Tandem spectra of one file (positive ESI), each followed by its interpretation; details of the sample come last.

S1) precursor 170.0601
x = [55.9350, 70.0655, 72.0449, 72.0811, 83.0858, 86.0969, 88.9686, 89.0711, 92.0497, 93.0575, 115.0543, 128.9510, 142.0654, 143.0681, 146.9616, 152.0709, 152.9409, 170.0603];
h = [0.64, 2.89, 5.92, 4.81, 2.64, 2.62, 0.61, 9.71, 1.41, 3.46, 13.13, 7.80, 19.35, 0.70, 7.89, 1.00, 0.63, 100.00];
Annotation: [M+H-H2O]+ of C11H9NO2; best candidate, uncertain: Indoleacrylic acid, O=C(O)C=Cc1c[nH]c2ccccc12. Retention time: 0.7 min.

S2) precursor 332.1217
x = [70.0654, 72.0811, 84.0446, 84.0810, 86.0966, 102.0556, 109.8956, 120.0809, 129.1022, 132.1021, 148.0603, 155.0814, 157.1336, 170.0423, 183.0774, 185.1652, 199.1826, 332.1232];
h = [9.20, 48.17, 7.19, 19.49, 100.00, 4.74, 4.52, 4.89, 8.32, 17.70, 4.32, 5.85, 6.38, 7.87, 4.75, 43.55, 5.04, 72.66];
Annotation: Likely formula C14H19N3O5 ([M+Na]+, ion C14H19N3NaO5+). Another ion of the same compound would help confirm this. Estimated probability 0.71. Retention time: 0.8 min.
Assigned peaks: 70.0654 C4H8N+; 72.0811 C4H10N+; 84.0446 C4H6NO+; 84.0810 C5H10N+; 86.0966 C5H12N+; 102.0556 C4H8NO2+; 120.0809 C8H10N+; 129.1022 C6H13N2O+; 132.1021 C6H14NO2+; 148.0603 C5H10NO4+; 155.0814 C7H11N2O2+; 157.1336 C8H17N2O+; 170.0423 C5H9NNaO4+; 332.1232 C14H19N3NaO5+ (precursor)

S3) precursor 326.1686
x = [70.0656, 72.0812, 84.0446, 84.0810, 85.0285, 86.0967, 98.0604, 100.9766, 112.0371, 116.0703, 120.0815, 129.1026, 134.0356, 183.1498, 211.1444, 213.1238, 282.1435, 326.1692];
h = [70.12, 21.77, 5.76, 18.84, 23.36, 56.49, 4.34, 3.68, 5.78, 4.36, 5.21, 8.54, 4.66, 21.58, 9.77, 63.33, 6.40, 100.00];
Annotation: Ion formula probably C13H25N3NaO5+. Estimated probability 0.80. Retention time: 0.7 min.
Assigned peaks: 70.0656 C4H8N+; 72.0812 C4H10N+; 84.0446 C4H6NO+; 84.0810 C5H10N+; 85.0285 C4H5O2+; 86.0967 C5H12N+; 98.0604 C5H8NO+; 112.0371 C3H7NNaO2+; 116.0703 C5H10NO2+; 120.0815 C8H10N+; 129.1026 C6H13N2O+; 134.0356 C6H4N3O+; 183.1498 C10H19N2O+; 211.1444 C11H19N2O2+; 213.1238 C10H17N2O3+; 282.1435 C11H21N3NaO4+ (loss of C2H4O); 326.1692 C13H25N3NaO5+ (precursor)

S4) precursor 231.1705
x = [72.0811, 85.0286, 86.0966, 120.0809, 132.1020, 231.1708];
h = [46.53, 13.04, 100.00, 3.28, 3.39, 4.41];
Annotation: [M+H]+ of C11H22N2O3; a weak lead is H-Ile-Val-OH, CCC(C)C(N)C(=O)NC(C(=O)O)C(C)C or something close to it. Class: Carboxylic acids and derivatives. Estimated probability 0.51. Retention time: 0.7 min.
Chance of each structure for C11H22N2O3 [M+H]+: 51% H-Ile-Val-OH, CCC(C)C(N)C(=O)NC(C(=O)O)C(C)C; 6% Leucylvaline, CC(C)CC(N)C(=O)NC(C(=O)O)C(C)C; 43% not listed
Assigned peaks: 72.0811 C4H10N+; 85.0286 C4H5O2+; 86.0966 C5H12N+; 231.1708 C11H23N2O3+ (precursor)

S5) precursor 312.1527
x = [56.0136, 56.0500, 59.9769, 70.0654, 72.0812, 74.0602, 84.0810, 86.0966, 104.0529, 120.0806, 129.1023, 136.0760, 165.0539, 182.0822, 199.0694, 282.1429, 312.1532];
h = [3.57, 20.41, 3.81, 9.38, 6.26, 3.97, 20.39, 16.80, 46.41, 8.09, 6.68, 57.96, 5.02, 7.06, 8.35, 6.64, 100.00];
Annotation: Ion formula probably C9H22N5O7+. May be an in-source fragment. Estimated probability 0.83. Retention time: 0.8 min.
Assigned peaks: 56.0136 C2H2NO+; 56.0500 C3H6N+; 70.0654 C4H8N+; 72.0812 C4H10N+; 74.0602 C3H8NO+; 84.0810 C5H10N+; 86.0966 C5H12N+; 129.1023 C6H13N2O+; 312.1532 C9H22N5O7+ (precursor)

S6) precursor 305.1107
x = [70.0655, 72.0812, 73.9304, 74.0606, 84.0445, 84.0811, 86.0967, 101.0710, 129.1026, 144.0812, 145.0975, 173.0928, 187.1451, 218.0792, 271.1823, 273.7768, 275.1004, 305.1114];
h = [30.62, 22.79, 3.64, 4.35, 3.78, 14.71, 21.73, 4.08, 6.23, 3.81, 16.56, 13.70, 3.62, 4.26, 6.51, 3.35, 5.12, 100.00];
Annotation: Likely formula C13H18N2O5 ([M+Na]+, ion C13H18N2NaO5+). Class: Carboxylic acids and derivatives. Estimated probability 0.86. Retention time: 0.8 min.
Assigned peaks: 70.0655 C4H8N+; 72.0812 C4H10N+; 74.0606 C3H8NO+; 84.0445 C4H6NO+; 84.0811 C5H10N+; 86.0967 C5H12N+; 101.0710 C4H9N2O+; 129.1026 C6H13N2O+; 144.0812 C10H10N+; 145.0975 C6H13N2O2+; 173.0928 C7H13N2O3+; 218.0792 C10H13NNaO3+ (loss of C3H5NO2); 275.1004 C12H16N2NaO4+ (loss of CH2O); 305.1114 C13H18N2NaO5+ (precursor)

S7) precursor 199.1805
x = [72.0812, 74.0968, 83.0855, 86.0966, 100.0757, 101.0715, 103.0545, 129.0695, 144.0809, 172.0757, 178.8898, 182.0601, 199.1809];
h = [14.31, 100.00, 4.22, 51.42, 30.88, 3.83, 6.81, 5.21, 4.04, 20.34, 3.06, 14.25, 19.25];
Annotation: Composition C11H23N2O+; not identified further. This scan alone may not settle the call. Estimated probability 0.92. Retention time: 0.8 min.
Assigned peaks: 72.0812 C4H10N+; 74.0968 C4H12N+; 83.0855 C6H11+; 86.0966 C5H12N+; 100.0757 C5H10NO+ (loss of C6H13N); 103.0545 C8H7+ (loss of C3H16N2O); 199.1809 C11H23N2O+ (precursor)

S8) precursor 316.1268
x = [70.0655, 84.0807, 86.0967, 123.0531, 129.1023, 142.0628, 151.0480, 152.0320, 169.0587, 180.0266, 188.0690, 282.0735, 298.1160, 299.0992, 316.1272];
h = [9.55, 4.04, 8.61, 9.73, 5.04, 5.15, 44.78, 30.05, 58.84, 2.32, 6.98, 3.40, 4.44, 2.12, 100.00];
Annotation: [M+Na]+ of C14H19N3O4; probably Phe-Gln, NC(=O)CCC(NC(=O)C(N)Cc1ccccc1)C(=O)O or a near isomer. Class: Carboxylic acids and derivatives. Estimated probability 0.89. Retention time: 0.7 min.
Chance of each structure for C14H19N3O4 [M+Na]+: 89% Phe-Gln, NC(=O)CCC(NC(=O)C(N)Cc1ccccc1)C(=O)O; 11% not listed
Assigned peaks: 70.0655 C4H8N+; 84.0807 C5H10N+; 86.0967 C5H12N+; 123.0531 C4H8N2NaO+; 129.1023 C6H13N2O+; 142.0628 C8H9NNa+; 151.0480 C5H8N2NaO2+; 152.0320 C5H7NNaO3+; 169.0587 C5H10N2NaO3+; 188.0690 C9H11NNaO2+; 298.1160 C14H17N3NaO3+ (loss of H2O); 316.1272 C14H19N3NaO4+ (precursor)

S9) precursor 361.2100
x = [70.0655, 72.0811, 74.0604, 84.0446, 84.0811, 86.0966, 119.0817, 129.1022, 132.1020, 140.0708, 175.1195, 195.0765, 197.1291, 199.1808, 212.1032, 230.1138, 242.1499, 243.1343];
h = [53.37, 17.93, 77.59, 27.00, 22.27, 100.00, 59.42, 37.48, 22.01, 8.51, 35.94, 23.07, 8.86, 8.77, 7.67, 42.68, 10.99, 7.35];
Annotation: [M+H]+ of C15H28N4O6; a weak lead is Thr-Gln-Ile, CCC(C)C(NC(=O)C(CCC(N)=O)NC(=O)C(N)C(C)O)C(=O)O or something close to it. Estimated probability 0.51. Retention time: 0.7 min.
Chance of each structure for C15H28N4O6 [M+H]+: 17% Thr-Gln-Leu, CC(C)CC(NC(=O)C(CCC(N)=O)NC(=O)C(N)C(C)O)C(=O)O; 9% Thr-Gln-Ile, CCC(C)C(NC(=O)C(CCC(N)=O)NC(=O)C(N)C(C)O)C(=O)O; 74% not listed
Assigned peaks: 70.0655 C4H8N+; 72.0811 C4H10N+; 74.0604 C3H8NO+; 84.0446 C4H6NO+; 84.0811 C5H10N+; 86.0966 C5H12N+; 119.0817 C4H11N2O2+; 129.1022 C6H13N2O+; 132.1020 C6H14NO2+; 140.0708 C7H10NO2+; 175.1195 C6H15N4O2+; 195.0765 C9H11N2O3+; 197.1291 C10H17N2O2+; 199.1808 C11H23N2O+; 212.1032 C9H14N3O3+; 230.1138 C9H16N3O4+; 242.1499 C11H20N3O3+; 243.1343 C11H19N2O4+

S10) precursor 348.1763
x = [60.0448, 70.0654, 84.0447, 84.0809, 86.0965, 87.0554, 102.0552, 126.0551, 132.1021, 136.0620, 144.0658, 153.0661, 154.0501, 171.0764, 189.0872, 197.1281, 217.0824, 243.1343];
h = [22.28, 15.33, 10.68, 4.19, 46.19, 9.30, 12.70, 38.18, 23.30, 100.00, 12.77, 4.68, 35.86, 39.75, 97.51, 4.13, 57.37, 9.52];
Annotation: Composition C14H26N3O7+; not identified further. Estimated probability 1.00. Retention time: 0.7 min.
Assigned peaks: 60.0448 C2H6NO+; 70.0654 C4H8N+; 84.0447 C4H6NO+; 84.0809 C5H10N+; 86.0965 C5H12N+; 87.0554 C3H7N2O+; 102.0552 C4H8NO2+; 126.0551 C6H8NO2+; 132.1021 C6H14NO2+; 144.0658 C6H10NO3+; 153.0661 C7H9N2O2+; 154.0501 C7H8NO3+; 171.0764 C7H11N2O3+; 189.0872 C7H13N2O4+; 197.1281 C10H17N2O2+; 217.0824 C8H13N2O5+; 243.1343 C11H19N2O4+

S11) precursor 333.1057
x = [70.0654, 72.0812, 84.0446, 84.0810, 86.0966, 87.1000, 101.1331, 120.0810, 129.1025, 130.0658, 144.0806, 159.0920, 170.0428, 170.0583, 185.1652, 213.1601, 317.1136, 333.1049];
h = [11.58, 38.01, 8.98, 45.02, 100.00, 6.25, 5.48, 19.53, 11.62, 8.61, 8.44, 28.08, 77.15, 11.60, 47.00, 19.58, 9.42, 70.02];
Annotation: Likely formula C14H18N2O6 ([M+Na]+, ion C14H18N2NaO6+). Class: Carboxylic acids and derivatives. Estimated probability 0.89. Retention time: 0.8 min.
Assigned peaks: 70.0654 C4H8N+; 72.0812 C4H10N+; 84.0446 C4H6NO+; 84.0810 C5H10N+; 86.0966 C5H12N+; 120.0810 C8H10N+; 129.1025 C6H13N2O+; 130.0658 C9H8N+; 144.0806 C10H10N+; 159.0920 C10H11N2+; 170.0428 C5H9NNaO4+; 170.0583 C9H9NNaO+; 333.1049 C14H18N2NaO6+ (precursor)

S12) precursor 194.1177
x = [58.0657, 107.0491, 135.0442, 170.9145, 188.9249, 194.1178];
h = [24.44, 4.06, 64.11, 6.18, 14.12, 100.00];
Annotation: [M]+ of C11H16NO2; a weak lead is (4-carboxyphenyl)methyl-trimethylazanium, C[N+](C)(C)Cc1ccc(C(=O)O)cc1 or something close to it. Class: Benzene and substituted derivatives. Estimated probability 0.52. Retention time: 0.9 min.
Chance of each structure for C11H16NO2 [M]+: 43% (4-carboxyphenyl)methyl-trimethylazanium, C[N+](C)(C)Cc1ccc(C(=O)O)cc1; 3% (3-carboxyphenyl)methyl-trimethylazanium, C[N+](C)(C)Cc1cccc(C(=O)O)c1; 54% not listed
Assigned peaks: 58.0657 C3H8N+; 107.0491 C7H7O+ (loss of C4H9NO); 135.0442 C8H7O2+ (loss of C3H9N); 194.1178 C11H16NO2+ (precursor)

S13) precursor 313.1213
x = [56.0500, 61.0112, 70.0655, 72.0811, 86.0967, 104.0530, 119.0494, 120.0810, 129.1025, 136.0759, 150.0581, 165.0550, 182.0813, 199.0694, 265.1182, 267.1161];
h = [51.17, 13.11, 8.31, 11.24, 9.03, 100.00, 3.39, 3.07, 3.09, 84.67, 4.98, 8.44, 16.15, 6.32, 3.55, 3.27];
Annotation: [M+H]+ of C14H20N2O4S; probably Methionyl-tyrosine, CSCCC(N)C(=O)NC(Cc1ccc(O)cc1)C(=O)O or a near isomer. Class: Carboxylic acids and derivatives. Estimated probability 0.75. Retention time: 0.7 min.
Chance of each structure for C14H20N2O4S [M+H]+: 75% Methionyl-tyrosine, CSCCC(N)C(=O)NC(Cc1ccc(O)cc1)C(=O)O; 3% Tyr-Met, CSCCC(NC(=O)C(N)Cc1ccc(O)cc1)C(=O)O; 22% not listed
Assigned peaks: 56.0500 C3H6N+; 61.0112 C2H5S+; 70.0655 C4H8N+; 72.0811 C4H10N+; 86.0967 C5H12N+; 104.0530 C4H10NS+; 136.0759 C8H10NO+; 150.0581 C5H12NO2S+; 165.0550 C9H9O3+; 182.0813 C9H12NO3+

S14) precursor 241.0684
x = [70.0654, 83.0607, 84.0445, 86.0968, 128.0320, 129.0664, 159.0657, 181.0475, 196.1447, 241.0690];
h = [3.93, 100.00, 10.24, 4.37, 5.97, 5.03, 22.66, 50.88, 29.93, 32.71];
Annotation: Composition C9H14NaO6+; not identified further. Much of the strong signal is not assigned to this ion. Retention time: 0.7 min.

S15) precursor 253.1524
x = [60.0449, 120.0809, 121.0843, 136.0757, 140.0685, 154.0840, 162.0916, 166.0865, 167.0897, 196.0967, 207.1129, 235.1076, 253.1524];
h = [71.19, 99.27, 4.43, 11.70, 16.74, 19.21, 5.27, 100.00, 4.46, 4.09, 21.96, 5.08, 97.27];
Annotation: Likely formula C11H22N2O3 ([M+Na]+, ion C11H22N2NaO3+). Class: Carboxylic acids and derivatives. Estimated probability 0.82. Retention time: 0.9 min.
Assigned peaks: 60.0449 C2H6NO+; 120.0809 C8H10N+; 136.0757 C8H10NO+; 140.0685 C5H11NNaO2+; 154.0840 C6H13NNaO2+ (loss of C5H9NO); 162.0916 C10H12NO+ (loss of CH10NNaO2); 166.0865 C9H12NO2+ (loss of C2H10NNaO); 253.1524 C11H22N2NaO3+ (precursor)

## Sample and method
Sample origin: Mus musculus
Instrument: Q Exactive
Material: stomach
Method: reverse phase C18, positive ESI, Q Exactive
Extract: methanol-water (1:1)
Dataset: ABX 3D Mouse Plates 1-16
Keywords: 3DMouse
